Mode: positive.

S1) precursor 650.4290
81.0701 688 C6H9+
95.0858 999 C7H11+
109.1015 633 C8H13+
141.0182 891 C6H5O4+
245.1909 416 C17H25O+
279.2332 447 C18H31O2+
280.2355 766
281.2383 453
421.3459 400 C30H45O+
439.3572 428 C30H47O2+
Interpretation: Ion formula probably C36H60NO9+. Another ion of the same compound would help confirm this. Estimated probability 0.62. RT 4.9 min.

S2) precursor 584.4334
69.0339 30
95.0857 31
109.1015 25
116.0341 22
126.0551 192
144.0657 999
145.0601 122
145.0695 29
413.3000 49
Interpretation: Small ions: 144.0657 C6H10NO3+, 126.0551 C6H8NO2+. RT 5.0 min.

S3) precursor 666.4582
81.0700 269 C6H9+
85.0287 354 C4H5O2+
95.0857 393 C7H11+
97.0287 386 C5H5O2+
157.0497 866 C7H9O4+
175.0604 999 C7H11O5+
279.2316 334 C18H31O2+
280.2348 287
353.2301 269
666.4619 526 C37H64NO9+ (precursor)
Interpretation: Ion C37H64NO9+, likely [M+NH4]+ of C37H60O9; structure open. Estimated probability 0.89. RT 4.9 min.

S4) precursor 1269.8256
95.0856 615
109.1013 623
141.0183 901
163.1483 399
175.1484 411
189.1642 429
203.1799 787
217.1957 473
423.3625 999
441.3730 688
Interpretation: Small ions: 163.1483 C12H19+, 109.1013 C8H13+, 95.0856 C7H11+. RT 4.8 min.

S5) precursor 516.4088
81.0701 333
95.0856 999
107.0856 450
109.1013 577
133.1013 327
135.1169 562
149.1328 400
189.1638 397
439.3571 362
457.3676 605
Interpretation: Small ions: 149.1328 C11H17+, 135.1169 C10H15+, 133.1013 C10H13+, 109.1013 C8H13+, 107.0856 C8H11+, 95.0856 C7H11+, 81.0701 C6H9+. RT 5.2 min.

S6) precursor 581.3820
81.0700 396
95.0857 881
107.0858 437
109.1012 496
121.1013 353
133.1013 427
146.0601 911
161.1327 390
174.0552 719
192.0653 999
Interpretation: Small ions: 161.1327 C12H17+, 133.1013 C10H13+, 121.1013 C9H13+, 109.1012 C8H13+, 107.0858 C8H11+, 95.0857 C7H11+, 81.0700 C6H9+. RT 4.8 min.

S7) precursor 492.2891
60.0449 276 C2H6NO+
88.0759 59 C4H10NO+
130.0654 61 C9H8N+
135.0476 104 C5H11O2S+
152.0742 999 C5H14NO2S+
159.0919 325 C10H11N2+
187.0868 59 C11H11N2O+
281.2222 51 C16H29N2O2+
313.2268 72 C20H29N2O+ (loss of C6H13NO3S)
474.2776 64 C26H40N3O3S+ (loss of H2O)
Interpretation: Ion formula probably C26H42N3O4S+. Estimated probability 0.57. RT 4.6 min.
Candidates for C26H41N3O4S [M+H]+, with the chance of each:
  CCCCCCCCCC(=O)NC(Cc1c[nH]c2ccccc12)C(=O)NC(CO)CCS(C)=O (in silico), p=0.17
  other, p=0.83

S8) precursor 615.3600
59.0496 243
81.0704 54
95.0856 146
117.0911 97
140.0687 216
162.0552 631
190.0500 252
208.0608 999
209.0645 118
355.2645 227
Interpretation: Small ions: 117.0911 C6H13O2+, 95.0856 C7H11+, 81.0704 C6H9+, 59.0496 C3H7O+. RT 4.9 min.

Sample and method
Source: Mus musculus
Acquired on: Q Exactive
Material: feces
Method: C18 UHPLC, Q Exactive, positive mode
Strain: C57BL/6N
Project: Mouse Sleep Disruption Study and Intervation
